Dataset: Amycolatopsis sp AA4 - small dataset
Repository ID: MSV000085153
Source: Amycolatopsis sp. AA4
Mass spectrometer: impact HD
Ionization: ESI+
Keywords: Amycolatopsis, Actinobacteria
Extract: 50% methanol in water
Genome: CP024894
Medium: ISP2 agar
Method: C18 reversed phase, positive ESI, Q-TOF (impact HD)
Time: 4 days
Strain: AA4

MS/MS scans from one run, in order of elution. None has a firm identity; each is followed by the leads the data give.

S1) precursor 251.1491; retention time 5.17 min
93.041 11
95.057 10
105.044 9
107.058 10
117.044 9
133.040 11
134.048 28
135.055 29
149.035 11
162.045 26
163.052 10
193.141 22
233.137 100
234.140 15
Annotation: Mass differences fit H2O to 233.137. By mass alone: 117.044 C7H5N2+, 105.044 C6H5N2+. Ranked ion formulas (unconfirmed): C11H23O6+ (13% of fragment height). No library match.

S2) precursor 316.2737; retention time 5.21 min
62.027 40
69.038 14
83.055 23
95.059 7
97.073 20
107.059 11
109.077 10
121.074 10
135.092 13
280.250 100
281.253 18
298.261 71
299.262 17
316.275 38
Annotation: Mass differences fit H2O to 298.261. No confident formula. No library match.

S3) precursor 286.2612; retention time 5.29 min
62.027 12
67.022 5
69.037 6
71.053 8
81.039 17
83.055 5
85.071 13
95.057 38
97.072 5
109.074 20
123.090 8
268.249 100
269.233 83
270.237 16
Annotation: Mass differences fit NH3 to 269.233, H2O to 268.249. No confident formula. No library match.

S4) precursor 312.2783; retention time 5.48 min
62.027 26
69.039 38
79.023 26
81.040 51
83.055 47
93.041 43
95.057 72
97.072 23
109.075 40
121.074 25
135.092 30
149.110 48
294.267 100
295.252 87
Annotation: Mass differences fit NH3 to 295.252, H2O to 294.267. No confident formula. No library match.

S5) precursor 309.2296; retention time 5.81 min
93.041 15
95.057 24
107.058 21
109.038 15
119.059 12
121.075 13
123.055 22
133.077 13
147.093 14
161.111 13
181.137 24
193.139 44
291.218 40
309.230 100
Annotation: Mass differences fit H2O to 291.218. By mass alone: 121.075 C7H9N2+. No confident formula. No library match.

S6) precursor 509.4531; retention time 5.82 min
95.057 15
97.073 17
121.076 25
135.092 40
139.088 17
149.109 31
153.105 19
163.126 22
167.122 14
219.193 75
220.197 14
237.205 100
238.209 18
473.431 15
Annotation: Mass differences fit 2 H2O to 473.431. By mass alone: 121.076 C7H9N2+. No confident formula. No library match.

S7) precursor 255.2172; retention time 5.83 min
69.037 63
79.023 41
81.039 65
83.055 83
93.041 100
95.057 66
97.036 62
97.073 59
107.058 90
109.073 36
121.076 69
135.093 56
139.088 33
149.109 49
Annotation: No confident formula. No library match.

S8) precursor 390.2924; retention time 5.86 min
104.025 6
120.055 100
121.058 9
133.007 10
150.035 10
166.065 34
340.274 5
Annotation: By mass alone: 120.055 C6H6N3+. Ranked ion formulas (unconfirmed): C26H36N3+ (45% of fragment height). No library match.

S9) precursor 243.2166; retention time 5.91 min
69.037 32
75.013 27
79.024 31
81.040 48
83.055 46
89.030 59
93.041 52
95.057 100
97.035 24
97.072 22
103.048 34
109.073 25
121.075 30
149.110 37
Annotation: No confident formula. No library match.

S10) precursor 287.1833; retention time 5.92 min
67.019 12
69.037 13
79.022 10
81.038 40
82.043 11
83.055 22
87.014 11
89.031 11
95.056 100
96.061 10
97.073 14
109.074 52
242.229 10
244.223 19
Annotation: No confident formula. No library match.

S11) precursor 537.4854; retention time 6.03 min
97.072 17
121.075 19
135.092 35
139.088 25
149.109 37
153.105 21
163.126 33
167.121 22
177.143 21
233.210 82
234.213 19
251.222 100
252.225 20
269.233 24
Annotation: No confident formula. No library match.

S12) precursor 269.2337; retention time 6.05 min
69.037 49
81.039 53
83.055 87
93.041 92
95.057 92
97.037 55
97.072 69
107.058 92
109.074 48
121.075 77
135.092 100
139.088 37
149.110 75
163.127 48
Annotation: No confident formula. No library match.

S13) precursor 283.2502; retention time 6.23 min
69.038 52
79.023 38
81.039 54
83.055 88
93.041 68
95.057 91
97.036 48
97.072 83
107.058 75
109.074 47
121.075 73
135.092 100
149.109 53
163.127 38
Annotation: No confident formula. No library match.

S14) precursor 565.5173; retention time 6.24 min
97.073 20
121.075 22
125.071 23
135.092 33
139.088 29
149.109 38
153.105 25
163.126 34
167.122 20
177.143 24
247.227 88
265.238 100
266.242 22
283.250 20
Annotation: By mass alone: 125.071 C6H9N2O+. No confident formula. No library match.

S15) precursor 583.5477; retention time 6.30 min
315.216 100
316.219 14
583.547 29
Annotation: Ranked ion formulas (unconfirmed): C37H75O2S+ (81% of fragment height). If right, neutral C37H74O2S, [M+H]+. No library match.

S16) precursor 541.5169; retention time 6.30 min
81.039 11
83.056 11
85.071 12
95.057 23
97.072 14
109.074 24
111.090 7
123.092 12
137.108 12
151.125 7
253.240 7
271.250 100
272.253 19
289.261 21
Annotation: By mass alone: 137.108 C8H13N2+, 123.092 C7H11N2+. No confident formula. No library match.

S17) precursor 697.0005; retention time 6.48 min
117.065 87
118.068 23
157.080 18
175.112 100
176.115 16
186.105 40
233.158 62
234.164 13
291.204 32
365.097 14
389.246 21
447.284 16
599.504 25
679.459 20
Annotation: By mass alone: 117.065 C4H9N2O2+. No confident formula. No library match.

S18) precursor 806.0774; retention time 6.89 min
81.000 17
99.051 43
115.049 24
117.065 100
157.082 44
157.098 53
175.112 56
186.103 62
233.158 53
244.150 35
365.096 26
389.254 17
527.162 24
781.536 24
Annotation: By mass alone: 117.065 C4H9N2O2+. No confident formula. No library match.

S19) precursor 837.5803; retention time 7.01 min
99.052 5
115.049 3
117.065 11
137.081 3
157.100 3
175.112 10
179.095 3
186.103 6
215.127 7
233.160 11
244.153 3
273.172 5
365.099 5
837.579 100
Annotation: By mass alone: 117.065 C4H9N2O2+. No confident formula. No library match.

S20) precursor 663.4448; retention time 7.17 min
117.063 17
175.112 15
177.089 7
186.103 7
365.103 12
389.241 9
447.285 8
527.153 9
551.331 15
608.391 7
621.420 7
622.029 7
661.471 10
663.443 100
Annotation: No confident formula. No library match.

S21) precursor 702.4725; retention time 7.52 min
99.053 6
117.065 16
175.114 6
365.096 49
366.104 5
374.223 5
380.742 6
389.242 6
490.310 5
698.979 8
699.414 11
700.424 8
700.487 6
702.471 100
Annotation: By mass alone: 117.065 C4H9N2O2+. No confident formula. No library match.

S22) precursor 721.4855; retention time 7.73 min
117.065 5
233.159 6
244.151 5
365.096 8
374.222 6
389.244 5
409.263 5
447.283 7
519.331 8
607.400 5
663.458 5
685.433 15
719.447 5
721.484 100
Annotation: By mass alone: 117.065 C4H9N2O2+. No confident formula. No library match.

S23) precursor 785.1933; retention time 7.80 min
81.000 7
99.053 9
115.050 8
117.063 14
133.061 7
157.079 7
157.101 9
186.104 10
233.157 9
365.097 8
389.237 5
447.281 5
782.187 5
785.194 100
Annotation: By mass alone: 157.101 C12H13+, 115.050 C4H7N2O2+. No confident formula. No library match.

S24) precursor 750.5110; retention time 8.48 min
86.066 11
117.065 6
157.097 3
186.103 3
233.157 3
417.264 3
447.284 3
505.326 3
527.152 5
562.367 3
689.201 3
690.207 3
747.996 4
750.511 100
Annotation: By mass alone: 157.097 C7H13N2O2+, 117.065 C4H9N2O2+. No confident formula. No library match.

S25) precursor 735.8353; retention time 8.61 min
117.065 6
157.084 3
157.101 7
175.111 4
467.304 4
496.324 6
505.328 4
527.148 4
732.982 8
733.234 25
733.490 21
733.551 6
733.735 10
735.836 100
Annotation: By mass alone: 157.101 C12H13+, 117.065 C4H9N2O2+. No confident formula. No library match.
